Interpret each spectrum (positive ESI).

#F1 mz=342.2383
98.0414:8 103.0540:8[C8H7+] 110.1024:6 114.1278:6[C7H16N+] 116.0739:7 120.0863:7 136.0800:9 141.0996:6 177.0144:7 177.0832:5 178.0597:6 182.1339:5 183.1513:12[C10H19N2O+ loss of C7H13NO3] 184.1126:7[C13H14N+ loss of C4H18N2O4] 185.1614:11 186.1252:7[C8H16N3O2+ loss of C9H16O2] 187.1508:6 188.0690:5 194.1269:6 195.1182:7[C15H15+ loss of C2H17N3O4] 197.0405:9 198.1459:7 200.1478:10 201.1170:7 203.0907:5 211.1467:11 218.1001:6 223.1560:6 229.1021:8 229.1554:100[C11H21N2O3+ loss of C6H11NO] 230.0830:6 237.1170:5 253.1595:6 267.0657:8 285.0851:8 289.0629:7
ID: Best ion formula, uncertain: C17H32N3O4+. It comes off at 180 s.
Possible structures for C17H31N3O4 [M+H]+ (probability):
  diprotin A, CCC(C)C(N)C(=O)N1CCCC1C(=O)NC(C(=O)O)C(C)CC, p=0.23
  CCC(C)C(N)C(=O)N1CCC(C(=O)NC(C(=O)O)C(C)C)CC1, p=0.05
  Leu-Pro-Ile, CCC(C)C(NC(=O)C1CCCN1C(=O)C(N)CC(C)C)C(=O)O, p=0.05
  CC(C)CC(N)C(=O)N1CCC(C(=O)NC(C(=O)O)C(C)C)CC1, p=0.04
  Leu-Pro-Leu, CC(C)CC(N)C(=O)N1CCCC1C(=O)NC(CC(C)C)C(=O)O, p=0.03
  other, p=0.60

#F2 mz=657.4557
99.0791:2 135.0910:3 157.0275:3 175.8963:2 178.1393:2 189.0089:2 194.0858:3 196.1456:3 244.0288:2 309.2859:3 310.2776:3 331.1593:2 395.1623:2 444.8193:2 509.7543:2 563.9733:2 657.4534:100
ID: Best ion formula, uncertain: C34H66NaO10+. Another ion of the same compound would help confirm this. It comes off at 465 s.

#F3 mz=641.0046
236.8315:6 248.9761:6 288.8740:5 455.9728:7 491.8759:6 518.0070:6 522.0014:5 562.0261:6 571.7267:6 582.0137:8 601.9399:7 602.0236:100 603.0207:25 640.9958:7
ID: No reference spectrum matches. Candidate ion formulas, none certain: C22H20NaO17P2+ (score 0.08, explains 71%). It comes off at 839 s.

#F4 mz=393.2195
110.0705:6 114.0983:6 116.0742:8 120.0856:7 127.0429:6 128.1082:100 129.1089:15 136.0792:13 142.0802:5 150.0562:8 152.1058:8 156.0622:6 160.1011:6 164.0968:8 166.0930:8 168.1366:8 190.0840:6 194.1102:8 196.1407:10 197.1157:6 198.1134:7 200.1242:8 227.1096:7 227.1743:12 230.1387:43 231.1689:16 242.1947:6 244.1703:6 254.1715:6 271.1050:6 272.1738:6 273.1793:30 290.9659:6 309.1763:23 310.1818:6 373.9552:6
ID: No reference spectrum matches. No confident formula. Losses from the precursor: C6H10O5 to 231.1689. Small ions: 128.1082 C7H14NO+. It comes off at 174 s.

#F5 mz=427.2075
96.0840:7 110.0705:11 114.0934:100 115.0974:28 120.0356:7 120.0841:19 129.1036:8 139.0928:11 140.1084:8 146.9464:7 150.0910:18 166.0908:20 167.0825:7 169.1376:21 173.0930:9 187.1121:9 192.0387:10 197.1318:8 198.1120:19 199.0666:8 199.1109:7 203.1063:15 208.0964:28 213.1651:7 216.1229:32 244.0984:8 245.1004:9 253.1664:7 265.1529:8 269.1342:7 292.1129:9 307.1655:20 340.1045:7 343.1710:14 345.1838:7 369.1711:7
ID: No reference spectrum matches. No confident formula. Small ions: 140.1084 C8H14NO+, 129.1036 C6H13N2O+. It comes off at 186 s.

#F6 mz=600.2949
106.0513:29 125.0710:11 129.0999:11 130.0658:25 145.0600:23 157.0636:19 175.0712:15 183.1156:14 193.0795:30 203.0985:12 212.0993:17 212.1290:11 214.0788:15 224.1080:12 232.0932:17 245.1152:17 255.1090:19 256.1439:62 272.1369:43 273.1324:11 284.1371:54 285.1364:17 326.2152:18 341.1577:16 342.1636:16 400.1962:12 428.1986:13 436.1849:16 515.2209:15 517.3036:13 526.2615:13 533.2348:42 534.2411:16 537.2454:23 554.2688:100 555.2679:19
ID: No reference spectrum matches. No confident formula. Small ions: 145.0600 C5H9N2O3+, 130.0658 C9H8N+. Commonly read as 130.0658 (indole methylene), though other structures fit. It comes off at 187 s.

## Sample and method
Instrument: maXis
Run type: blank
Data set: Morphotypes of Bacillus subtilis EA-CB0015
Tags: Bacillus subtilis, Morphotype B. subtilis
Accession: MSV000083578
